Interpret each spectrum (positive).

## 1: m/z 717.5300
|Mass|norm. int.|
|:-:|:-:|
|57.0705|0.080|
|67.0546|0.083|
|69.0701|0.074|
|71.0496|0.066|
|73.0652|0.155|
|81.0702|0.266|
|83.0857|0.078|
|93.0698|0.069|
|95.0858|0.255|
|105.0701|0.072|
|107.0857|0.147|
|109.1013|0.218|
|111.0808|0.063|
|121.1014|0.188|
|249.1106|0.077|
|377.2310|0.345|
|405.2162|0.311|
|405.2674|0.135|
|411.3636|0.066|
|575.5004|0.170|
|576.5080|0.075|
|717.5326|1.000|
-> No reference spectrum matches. No formula scored well. Low-mass fragments fit 109.1013 C8H13+, 107.0857 C8H11+, 105.0701 C8H9+, 95.0858 C7H11+, 93.0698 C7H9+, 83.0857 C6H11+, 81.0702 C6H9+, 73.0652 C4H9O+, 71.0496 C4H7O+, 69.0701 C5H9+, 67.0546 C5H7+, 57.0705 C4H9+. Eluted at 7.4 min.

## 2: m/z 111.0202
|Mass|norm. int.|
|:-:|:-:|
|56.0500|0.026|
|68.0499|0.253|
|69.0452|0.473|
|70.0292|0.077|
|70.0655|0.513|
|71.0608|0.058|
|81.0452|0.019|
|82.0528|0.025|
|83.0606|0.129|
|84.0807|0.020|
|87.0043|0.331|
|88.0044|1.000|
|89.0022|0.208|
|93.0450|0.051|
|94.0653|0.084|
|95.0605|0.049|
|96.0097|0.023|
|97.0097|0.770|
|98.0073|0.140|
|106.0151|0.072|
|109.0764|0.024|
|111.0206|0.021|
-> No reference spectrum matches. No formula scored well. Eluted at 7.4 min.

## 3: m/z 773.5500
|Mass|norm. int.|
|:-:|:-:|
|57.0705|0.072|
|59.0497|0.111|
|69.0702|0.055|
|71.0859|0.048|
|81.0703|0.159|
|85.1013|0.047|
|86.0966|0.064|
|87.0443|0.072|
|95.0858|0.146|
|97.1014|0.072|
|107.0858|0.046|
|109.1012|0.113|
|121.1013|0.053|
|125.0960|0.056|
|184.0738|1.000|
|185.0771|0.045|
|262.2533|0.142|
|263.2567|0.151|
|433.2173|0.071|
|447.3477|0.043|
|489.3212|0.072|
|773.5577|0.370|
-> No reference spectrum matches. No formula scored well. Low-mass fragments fit 109.1012 C8H13+, 97.1014 C7H13+, 95.0858 C7H11+, 87.0443 C4H7O2+, 86.0966 C5H12N+, 81.0703 C6H9+, 69.0702 C5H9+, 59.0497 C3H7O+, 57.0705 C4H9+. Eluted at 7.4 min.

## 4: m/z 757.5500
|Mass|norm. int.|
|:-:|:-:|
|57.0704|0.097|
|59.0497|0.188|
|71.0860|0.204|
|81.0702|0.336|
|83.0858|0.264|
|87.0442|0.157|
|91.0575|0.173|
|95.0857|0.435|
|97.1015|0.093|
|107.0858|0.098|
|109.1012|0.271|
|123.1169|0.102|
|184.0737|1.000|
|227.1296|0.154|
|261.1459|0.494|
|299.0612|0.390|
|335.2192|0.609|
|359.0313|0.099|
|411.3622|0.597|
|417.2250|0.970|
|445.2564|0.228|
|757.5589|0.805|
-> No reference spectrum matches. No formula scored well. Low-mass fragments fit 123.1169 C9H15+, 109.1012 C8H13+, 107.0858 C8H11+, 97.1015 C7H13+, 95.0857 C7H11+, 87.0442 C4H7O2+, 83.0858 C6H11+, 81.0702 C6H9+, 71.0860 C5H11+, 59.0497 C3H7O+, 57.0704 C4H9+. Eluted at 7.4 min.

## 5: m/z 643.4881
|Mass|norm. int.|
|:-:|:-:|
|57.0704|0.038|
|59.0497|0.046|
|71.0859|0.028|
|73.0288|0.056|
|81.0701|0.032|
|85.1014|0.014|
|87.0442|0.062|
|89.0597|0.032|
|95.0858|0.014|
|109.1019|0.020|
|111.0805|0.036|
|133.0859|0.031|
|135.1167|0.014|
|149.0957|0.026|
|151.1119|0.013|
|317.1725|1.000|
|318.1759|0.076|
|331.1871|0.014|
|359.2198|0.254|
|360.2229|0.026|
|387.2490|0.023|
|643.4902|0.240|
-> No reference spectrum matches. Ranked ion formulas (unconfirmed): C35H67N2O8+ (score 0.29, explains 91%). Low-mass fragments fit 87.0442 C4H7O2+, 73.0288 C3H5O2+. Eluted at 7.3 min.

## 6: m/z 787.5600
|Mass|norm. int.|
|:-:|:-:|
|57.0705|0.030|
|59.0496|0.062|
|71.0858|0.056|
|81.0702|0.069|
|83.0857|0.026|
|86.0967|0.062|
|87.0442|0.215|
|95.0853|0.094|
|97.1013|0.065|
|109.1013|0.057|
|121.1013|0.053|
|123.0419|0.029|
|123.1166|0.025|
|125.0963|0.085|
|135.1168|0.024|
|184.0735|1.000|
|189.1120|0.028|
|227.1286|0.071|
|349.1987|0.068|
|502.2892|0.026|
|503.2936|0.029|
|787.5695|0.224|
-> A weak lead: PC 34:4;O, C42H76NO9P, [M+NH4]+. (p = 0.56). Eluted at 7.4 min.
Peak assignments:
- 59.0496 C3H7O+
- 71.0858 C5H11+
- 81.0702 C6H9+
- 86.0967 C5H12N+
- 87.0442 C4H7O2+
- 95.0853 C7H11+
- 97.1013 C7H13+
- 109.1013 C8H13+
- 184.0735 C5H15NO4P+
- 227.1286 C12H19O4+
- 787.5695 C42H80N2O9P+ precursor

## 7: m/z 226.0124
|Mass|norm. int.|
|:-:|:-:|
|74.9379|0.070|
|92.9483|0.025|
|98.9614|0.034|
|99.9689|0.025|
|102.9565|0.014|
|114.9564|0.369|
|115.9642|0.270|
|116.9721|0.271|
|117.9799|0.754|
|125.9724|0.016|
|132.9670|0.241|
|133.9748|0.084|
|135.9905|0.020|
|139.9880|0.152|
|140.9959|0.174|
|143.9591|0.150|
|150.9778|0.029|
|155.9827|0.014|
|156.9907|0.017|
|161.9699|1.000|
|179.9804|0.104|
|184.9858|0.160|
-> Likely inorganic or metal-containing ion. (p = 0.80). Eluted at 7.3 min.

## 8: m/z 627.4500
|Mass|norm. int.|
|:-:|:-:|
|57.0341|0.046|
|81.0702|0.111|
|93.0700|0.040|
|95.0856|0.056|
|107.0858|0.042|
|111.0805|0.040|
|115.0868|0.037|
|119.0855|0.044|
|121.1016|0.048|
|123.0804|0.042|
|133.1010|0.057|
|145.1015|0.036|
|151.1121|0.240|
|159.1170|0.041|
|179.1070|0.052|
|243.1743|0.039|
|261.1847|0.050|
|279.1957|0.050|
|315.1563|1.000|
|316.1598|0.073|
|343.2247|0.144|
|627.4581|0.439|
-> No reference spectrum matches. No formula scored well. Low-mass fragments fit 95.0856 C7H11+, 81.0702 C6H9+. Eluted at 7.4 min.

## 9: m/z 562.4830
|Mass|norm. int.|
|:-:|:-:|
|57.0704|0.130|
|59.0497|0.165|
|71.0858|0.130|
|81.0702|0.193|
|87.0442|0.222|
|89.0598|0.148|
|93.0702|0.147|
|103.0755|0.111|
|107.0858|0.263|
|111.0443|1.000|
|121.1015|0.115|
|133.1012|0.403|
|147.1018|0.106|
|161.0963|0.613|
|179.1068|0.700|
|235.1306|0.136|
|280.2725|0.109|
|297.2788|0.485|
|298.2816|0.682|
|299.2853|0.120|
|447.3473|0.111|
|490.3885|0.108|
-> A weak lead: Cer 33:1;O3, C33H65NO4, [M+Na]+. This scan alone may not settle the call. (p = 0.50). Eluted at 7.3 min.
Peak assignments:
- 57.0704 C4H9+
- 59.0497 C3H7O+
- 71.0858 C5H11+
- 81.0702 C6H9+
- 87.0442 C4H7O2+
- 93.0702 C7H9+
- 103.0755 C5H11O2+
- 107.0858 C8H11+
- 111.0443 C6H7O2+
- 147.1018 C7H15O3+
- 161.0963 C11H13O+
- 179.1068 C11H15O2+
- 235.1306 C12H20NaO3+
- 297.2788 C19H37O2+
- 447.3473 C26H48NaO4+
- 490.3885 C28H53NNaO4+

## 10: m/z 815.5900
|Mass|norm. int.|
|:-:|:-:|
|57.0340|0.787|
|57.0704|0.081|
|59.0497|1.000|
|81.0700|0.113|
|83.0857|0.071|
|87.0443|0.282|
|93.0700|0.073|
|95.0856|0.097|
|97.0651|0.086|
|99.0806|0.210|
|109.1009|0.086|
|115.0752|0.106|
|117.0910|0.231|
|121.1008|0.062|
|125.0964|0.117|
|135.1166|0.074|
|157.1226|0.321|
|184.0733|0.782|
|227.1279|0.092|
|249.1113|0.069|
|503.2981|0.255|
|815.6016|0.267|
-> Tentative composition C42H85N2NaO9P+. Another ion of the same compound would help confirm this. (p = 0.53). Eluted at 7.4 min.
Peak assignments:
- 57.0340 C3H5O+
- 57.0704 C4H9+
- 59.0497 C3H7O+
- 81.0700 C6H9+
- 83.0857 C6H11+
- 87.0443 C4H7O2+
- 93.0700 C7H9+
- 95.0856 C7H11+
- 97.0651 C6H9O+
- 99.0806 C6H11O+
- 109.1009 C8H13+
- 115.0752 C6H11O2+
- 117.0910 C6H13O2+
- 135.1166 C10H15+
- 157.1226 C9H17O2+

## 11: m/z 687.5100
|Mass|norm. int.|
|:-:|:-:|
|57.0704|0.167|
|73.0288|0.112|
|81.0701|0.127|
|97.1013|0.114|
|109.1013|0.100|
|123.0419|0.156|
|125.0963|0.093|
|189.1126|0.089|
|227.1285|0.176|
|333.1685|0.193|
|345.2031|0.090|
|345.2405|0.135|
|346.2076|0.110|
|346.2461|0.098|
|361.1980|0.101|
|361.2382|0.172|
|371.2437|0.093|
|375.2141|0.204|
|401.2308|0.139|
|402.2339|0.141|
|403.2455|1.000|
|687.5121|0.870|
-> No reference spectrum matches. No formula scored well. Low-mass fragments fit 109.1013 C8H13+, 97.1013 C7H13+, 81.0701 C6H9+, 73.0288 C3H5O2+, 57.0704 C4H9+. Eluted at 7.4 min.

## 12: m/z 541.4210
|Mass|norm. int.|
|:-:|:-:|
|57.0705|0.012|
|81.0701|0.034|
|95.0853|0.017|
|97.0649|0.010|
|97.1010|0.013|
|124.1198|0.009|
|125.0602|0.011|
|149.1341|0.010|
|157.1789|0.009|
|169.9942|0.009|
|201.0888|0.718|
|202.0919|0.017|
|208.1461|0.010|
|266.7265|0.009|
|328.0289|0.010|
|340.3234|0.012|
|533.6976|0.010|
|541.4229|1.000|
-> Tentative composition C33H58NaO4+. Another ion of the same compound would help confirm this. (p = 0.73). Eluted at 7.3 min.
Peak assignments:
- 81.0701 C6H9+
- 201.0888 C11H14NaO2+
- 541.4229 C33H58NaO4+ precursor

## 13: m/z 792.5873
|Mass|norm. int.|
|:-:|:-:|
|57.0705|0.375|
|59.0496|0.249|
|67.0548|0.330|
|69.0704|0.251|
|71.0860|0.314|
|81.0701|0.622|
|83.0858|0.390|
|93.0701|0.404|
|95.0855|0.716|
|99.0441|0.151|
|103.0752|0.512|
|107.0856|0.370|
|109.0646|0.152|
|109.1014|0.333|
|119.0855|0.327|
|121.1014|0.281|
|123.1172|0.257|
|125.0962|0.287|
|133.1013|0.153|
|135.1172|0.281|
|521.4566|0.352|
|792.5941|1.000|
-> A weak lead: PC O-38:6, C46H82NO7P, [M+H]+. This scan alone may not settle the call. (p = 0.60). Eluted at 7.3 min.
Peak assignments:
- 57.0705 C4H9+
- 59.0496 C3H7O+
- 67.0548 C5H7+
- 69.0704 C5H9+
- 71.0860 C5H11+
- 81.0701 C6H9+
- 83.0858 C6H11+
- 93.0701 C7H9+
- 95.0855 C7H11+
- 99.0441 C5H7O2+
- 103.0752 C5H11O2+
- 107.0856 C8H11+
- 109.0646 C7H9O+
- 109.1014 C8H13+
- 119.0855 C9H11+
- 123.1172 C9H15+
- 135.1172 C10H15+
- 521.4566 C33H61O4+
- 792.5941 C46H83NO7P+ precursor

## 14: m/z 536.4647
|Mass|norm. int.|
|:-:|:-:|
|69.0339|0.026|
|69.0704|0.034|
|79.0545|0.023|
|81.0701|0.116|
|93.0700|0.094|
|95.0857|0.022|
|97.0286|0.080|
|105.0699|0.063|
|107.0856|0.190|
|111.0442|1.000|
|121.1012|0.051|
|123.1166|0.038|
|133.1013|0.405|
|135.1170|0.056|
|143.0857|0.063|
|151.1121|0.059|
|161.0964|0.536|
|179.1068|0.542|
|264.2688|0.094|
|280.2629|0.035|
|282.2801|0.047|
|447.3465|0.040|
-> Likely formula C33H58O4 ([M+NH4]+, ion C33H62NO4+). (p = 0.75). Eluted at 7.4 min.
Peak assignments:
- 81.0701 C6H9+
- 93.0700 C7H9+
- 97.0286 C5H5O2+
- 105.0699 C8H9+
- 107.0856 C8H11+
- 111.0442 C6H7O2+
- 135.1170 C10H15+
- 143.0857 C11H11+
- 151.1121 C10H15O+
- 161.0964 C11H13O+
- 179.1068 C11H15O2+
- 264.2688 C18H34N+
- 282.2801 C18H36NO+

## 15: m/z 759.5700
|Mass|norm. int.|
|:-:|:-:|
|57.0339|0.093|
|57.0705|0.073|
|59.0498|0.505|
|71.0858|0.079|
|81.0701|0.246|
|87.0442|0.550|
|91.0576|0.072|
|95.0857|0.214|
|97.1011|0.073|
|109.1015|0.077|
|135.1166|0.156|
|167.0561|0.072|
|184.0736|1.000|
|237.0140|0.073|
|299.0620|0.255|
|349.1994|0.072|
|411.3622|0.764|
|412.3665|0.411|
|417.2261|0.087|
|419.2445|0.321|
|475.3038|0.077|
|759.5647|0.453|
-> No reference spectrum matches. No formula scored well. Low-mass fragments fit 135.1166 C10H15+, 109.1015 C8H13+, 97.1011 C7H13+, 95.0857 C7H11+, 87.0442 C4H7O2+, 81.0701 C6H9+, 71.0858 C5H11+, 59.0498 C3H7O+, 57.0705 C4H9+, 57.0339 C3H5O+. Eluted at 7.4 min.

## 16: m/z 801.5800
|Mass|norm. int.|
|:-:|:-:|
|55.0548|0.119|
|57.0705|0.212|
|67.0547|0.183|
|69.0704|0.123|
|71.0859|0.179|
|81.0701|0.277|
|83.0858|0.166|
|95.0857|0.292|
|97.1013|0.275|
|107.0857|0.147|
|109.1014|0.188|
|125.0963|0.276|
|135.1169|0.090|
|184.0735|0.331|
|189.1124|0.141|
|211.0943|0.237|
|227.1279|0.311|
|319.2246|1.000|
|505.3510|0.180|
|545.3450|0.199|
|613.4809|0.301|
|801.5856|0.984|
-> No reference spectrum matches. No formula scored well. Low-mass fragments fit 135.1169 C10H15+, 109.1014 C8H13+, 107.0857 C8H11+, 97.1013 C7H13+, 95.0857 C7H11+, 83.0858 C6H11+, 81.0701 C6H9+, 71.0859 C5H11+, 69.0704 C5H9+, 67.0547 C5H7+, 57.0705 C4H9+, 55.0548 C4H7+. Eluted at 7.4 min.

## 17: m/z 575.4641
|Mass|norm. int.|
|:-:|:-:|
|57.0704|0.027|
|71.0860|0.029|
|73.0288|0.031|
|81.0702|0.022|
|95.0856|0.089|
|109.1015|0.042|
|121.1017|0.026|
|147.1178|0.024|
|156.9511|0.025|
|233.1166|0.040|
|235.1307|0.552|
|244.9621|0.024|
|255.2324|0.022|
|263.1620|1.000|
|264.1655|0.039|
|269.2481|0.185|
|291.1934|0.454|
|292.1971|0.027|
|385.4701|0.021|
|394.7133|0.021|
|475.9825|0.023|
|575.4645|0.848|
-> Tentative composition C34H64NaO5+. Another ion of the same compound would help confirm this. (p = 0.77). Eluted at 7.4 min.
Peak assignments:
- 95.0856 C7H11+
- 109.1015 C8H13+
- 235.1307 C12H20NaO3+
- 263.1620 C14H24NaO3+
- 269.2481 C17H33O2+
- 291.1934 C16H28NaO3+
- 575.4645 C34H64NaO5+ precursor

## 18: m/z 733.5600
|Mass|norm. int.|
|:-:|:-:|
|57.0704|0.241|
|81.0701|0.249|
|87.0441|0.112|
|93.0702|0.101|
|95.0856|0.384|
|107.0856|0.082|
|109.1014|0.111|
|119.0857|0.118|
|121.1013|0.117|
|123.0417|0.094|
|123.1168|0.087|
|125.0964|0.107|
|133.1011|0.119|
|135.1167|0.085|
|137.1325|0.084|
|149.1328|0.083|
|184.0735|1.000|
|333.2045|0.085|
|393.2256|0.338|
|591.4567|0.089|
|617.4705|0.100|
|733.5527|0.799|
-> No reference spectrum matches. No formula scored well. Low-mass fragments fit 149.1328 C11H17+, 137.1325 C10H17+, 135.1167 C10H15+, 123.1168 C9H15+, 119.0857 C9H11+, 109.1014 C8H13+, 107.0856 C8H11+, 95.0856 C7H11+, 93.0702 C7H9+, 87.0441 C4H7O2+, 81.0701 C6H9+, 57.0704 C4H9+. Eluted at 7.4 min.

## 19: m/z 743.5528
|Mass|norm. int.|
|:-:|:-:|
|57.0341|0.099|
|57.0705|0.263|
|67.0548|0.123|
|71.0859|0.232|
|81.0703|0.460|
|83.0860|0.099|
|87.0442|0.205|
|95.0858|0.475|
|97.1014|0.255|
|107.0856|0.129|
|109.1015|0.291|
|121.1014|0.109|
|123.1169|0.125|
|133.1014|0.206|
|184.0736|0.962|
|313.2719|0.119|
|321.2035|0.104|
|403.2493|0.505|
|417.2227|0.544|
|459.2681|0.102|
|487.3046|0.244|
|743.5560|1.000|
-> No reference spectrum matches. No formula scored well. Low-mass fragments fit 123.1169 C9H15+, 109.1015 C8H13+, 107.0856 C8H11+, 97.1014 C7H13+, 95.0858 C7H11+, 87.0442 C4H7O2+, 83.0860 C6H11+, 81.0703 C6H9+, 71.0859 C5H11+, 67.0548 C5H7+, 57.0705 C4H9+, 57.0341 C3H5O+. Eluted at 7.4 min.

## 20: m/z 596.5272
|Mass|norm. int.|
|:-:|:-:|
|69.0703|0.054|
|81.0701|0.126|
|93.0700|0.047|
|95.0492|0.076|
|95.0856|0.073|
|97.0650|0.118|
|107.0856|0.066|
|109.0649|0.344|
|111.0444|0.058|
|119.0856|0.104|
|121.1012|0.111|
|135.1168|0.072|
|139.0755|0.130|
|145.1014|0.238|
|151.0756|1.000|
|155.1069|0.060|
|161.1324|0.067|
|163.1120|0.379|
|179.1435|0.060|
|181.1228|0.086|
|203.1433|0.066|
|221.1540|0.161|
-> Tentative composition C36H70NO5+. This scan alone may not settle the call. (p = 0.76). Eluted at 7.4 min.
Peak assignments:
- 69.0703 C5H9+
- 81.0701 C6H9+
- 93.0700 C7H9+
- 95.0492 C6H7O+
- 95.0856 C7H11+
- 97.0650 C6H9O+
- 107.0856 C8H11+
- 109.0649 C7H9O+
- 111.0444 C6H7O2+
- 119.0856 C9H11+
- 135.1168 C10H15+
- 139.0755 C8H11O2+
- 145.1014 C11H13+
- 151.0756 C9H11O2+
- 155.1069 C9H15O2+
- 161.1324 C12H17+
- 163.1120 C11H15O+
- 179.1435 C12H19O+
- 181.1228 C11H17O2+
- 203.1433 C14H19O+
- 221.1540 C14H21O2+

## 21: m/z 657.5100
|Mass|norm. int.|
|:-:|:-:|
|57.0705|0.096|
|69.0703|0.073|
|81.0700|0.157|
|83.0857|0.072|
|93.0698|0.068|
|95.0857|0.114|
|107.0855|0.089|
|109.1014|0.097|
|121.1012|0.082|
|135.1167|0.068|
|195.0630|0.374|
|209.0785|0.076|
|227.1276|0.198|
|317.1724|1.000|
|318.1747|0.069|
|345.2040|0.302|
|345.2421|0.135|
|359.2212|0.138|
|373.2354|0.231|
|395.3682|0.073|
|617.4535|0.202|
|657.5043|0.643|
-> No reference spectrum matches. No formula scored well. Low-mass fragments fit 135.1167 C10H15+, 109.1014 C8H13+, 107.0855 C8H11+, 95.0857 C7H11+, 93.0698 C7H9+, 83.0857 C6H11+, 81.0700 C6H9+, 69.0703 C5H9+, 57.0705 C4H9+. Eluted at 7.4 min.

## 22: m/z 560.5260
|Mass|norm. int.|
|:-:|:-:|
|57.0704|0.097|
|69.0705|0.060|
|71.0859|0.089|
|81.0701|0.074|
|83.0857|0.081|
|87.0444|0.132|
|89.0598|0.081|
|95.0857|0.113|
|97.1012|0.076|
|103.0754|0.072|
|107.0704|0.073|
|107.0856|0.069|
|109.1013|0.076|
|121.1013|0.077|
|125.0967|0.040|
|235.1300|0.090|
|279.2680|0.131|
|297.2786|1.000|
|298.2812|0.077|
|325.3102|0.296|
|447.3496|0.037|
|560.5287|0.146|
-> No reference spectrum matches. Ranked ion formulas (unconfirmed): C33H70NO5+ (score 0.32, explains 83%). Low-mass fragments fit 109.1013 C8H13+, 107.0856 C8H11+, 107.0704 C4H11O3+, 97.1012 C7H13+, 95.0857 C7H11+, 89.0598 C4H9O2+, 87.0444 C4H7O2+, 83.0857 C6H11+, 81.0701 C6H9+, 71.0859 C5H11+, 69.0705 C5H9+, 57.0704 C4H9+. Eluted at 7.4 min.

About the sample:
Species: Homo sapiens
Mass spectrometer: Q Exactive
Method: C18 positive ESI, Q Exactive
Extract: ethanol-water (9:1)
Clinical group: healthy
Material: nasal cavity
Title: Amerindians UrbanizationGradient
Keywords: feces, urine, skin, urban
MassIVE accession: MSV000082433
